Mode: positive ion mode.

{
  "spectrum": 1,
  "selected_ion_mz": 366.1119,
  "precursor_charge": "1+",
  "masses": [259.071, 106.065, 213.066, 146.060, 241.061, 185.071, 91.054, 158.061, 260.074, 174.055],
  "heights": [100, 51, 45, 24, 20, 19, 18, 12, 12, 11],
  "ion": ["C13H11N2O4+", "C7H8N+", "C12H9N2O2+", "C9H8NO+", "C13H9N2O3+", "C11H9N2O+", "C7H7+", "C10H8NO+", "", "C10H8NO2+"]
}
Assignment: Ion formula probably C16H20N3O5S+. RT = 0.6 min

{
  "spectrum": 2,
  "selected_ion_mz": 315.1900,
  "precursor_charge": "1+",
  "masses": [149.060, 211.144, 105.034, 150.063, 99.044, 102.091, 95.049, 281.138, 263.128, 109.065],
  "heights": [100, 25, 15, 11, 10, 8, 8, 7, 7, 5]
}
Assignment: Formula candidates: C15H27N2O5+, score 0.08. RT = 1.9 min

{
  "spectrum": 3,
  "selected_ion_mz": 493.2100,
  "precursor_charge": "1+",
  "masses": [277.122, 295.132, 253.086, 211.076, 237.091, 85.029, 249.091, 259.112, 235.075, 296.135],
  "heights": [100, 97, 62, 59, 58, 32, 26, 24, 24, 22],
  "ion": ["", "C19H19O3+", "C16H13O3+", "C14H11O2+", "C16H13O2+", "C4H5O2+", "C17H13O2+", "C19H15O+", "C16H11O2+", ""]
}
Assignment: C25H33O10+; most likely C25H32O10 as [M+H]+. No structure assigned. RT = 2.0 min

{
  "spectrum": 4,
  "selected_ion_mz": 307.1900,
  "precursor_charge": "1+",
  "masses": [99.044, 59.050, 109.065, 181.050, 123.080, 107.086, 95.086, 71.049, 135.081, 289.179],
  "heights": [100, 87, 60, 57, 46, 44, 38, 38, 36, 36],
  "ion": ["C5H7O2+", "C3H7O+", "C7H9O+", "C9H9O4+", "", "C8H11+", "C7H11+", "C4H7O+", "C9H11O+", "C18H25O3+ (H2O lost)"]
}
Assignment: C18H27O4+; most likely C18H26O4 as [M+H]+. No structure assigned. RT = 2.2 min

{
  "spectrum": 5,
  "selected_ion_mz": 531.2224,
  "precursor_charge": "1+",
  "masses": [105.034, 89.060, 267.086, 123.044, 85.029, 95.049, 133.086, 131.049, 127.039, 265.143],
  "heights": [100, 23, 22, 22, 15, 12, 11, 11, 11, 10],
  "ion": ["C7H5O+", "C4H9O2+", "C13H15O6+", "C7H7O2+", "C4H5O2+", "C6H7O+", "C6H13O3+", "C9H7O+", "C6H7O3+", "C15H21O4+"]
}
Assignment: Ion formula probably C28H35O10+. RT = 2.5 min

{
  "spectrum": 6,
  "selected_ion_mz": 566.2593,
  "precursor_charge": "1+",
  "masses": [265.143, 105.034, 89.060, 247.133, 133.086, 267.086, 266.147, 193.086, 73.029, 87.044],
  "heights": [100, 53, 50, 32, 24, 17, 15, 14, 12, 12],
  "ion": ["C15H21O4+", "C7H5O+", "C4H9O2+", "C15H19O3+", "C6H13O3+", "C13H15O6+", "", "C11H13O3+", "C3H5O2+", "C4H7O2+"]
}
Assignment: Ion formula probably C28H40NO11+. RT = 2.7 min

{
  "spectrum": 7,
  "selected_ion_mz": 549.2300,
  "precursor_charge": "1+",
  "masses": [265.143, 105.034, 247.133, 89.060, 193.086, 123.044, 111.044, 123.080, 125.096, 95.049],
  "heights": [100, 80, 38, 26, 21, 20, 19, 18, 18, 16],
  "ion": ["C15H21O4+", "C7H5O+", "C15H19O3+", "C4H9O2+", "C11H13O3+", "C7H7O2+", "C6H7O2+", "", "C8H13O+", "C6H7O+"]
}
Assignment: C28H37O11+; most likely C28H36O11 as [M+H]+. No structure assigned. RT = 2.7 min

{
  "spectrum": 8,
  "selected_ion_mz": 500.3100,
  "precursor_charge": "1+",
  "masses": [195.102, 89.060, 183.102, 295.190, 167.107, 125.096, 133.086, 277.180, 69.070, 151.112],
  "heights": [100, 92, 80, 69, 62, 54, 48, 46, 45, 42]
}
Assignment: By mass alone: 89.060 C4H9O2+, 69.070 C5H9+. Often a marker: 89.060 (polyethylene glycol unit); isomers are possible. RT = 3.6 min

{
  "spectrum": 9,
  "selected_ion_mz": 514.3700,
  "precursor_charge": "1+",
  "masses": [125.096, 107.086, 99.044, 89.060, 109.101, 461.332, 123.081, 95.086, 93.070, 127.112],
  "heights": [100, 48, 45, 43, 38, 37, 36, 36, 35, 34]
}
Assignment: By mass alone: 109.101 C8H13+, 107.086 C8H11+, 95.086 C7H11+, 93.070 C7H9+, 89.060 C4H9O2+. Often a marker: 89.060 (polyethylene glycol unit); isomers are possible. RT = 3.7 min

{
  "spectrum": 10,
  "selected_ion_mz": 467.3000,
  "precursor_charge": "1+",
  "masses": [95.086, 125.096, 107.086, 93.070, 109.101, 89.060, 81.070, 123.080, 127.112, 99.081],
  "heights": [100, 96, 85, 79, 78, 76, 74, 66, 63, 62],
  "ion": ["C7H11+", "C8H13O+", "C8H11+", "C7H9+", "C8H13+", "", "C6H9+", "", "C8H15O+", "C6H11O+"]
}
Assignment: Ion formula probably C26H43O7+. RT = 3.7 min

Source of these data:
Organism or sample type: Homo sapiens
Instrument: Q Exactive
Method: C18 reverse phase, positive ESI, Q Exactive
Material: oral cavity swab
Extract: ethanol-water (9:1)
Time: day 2
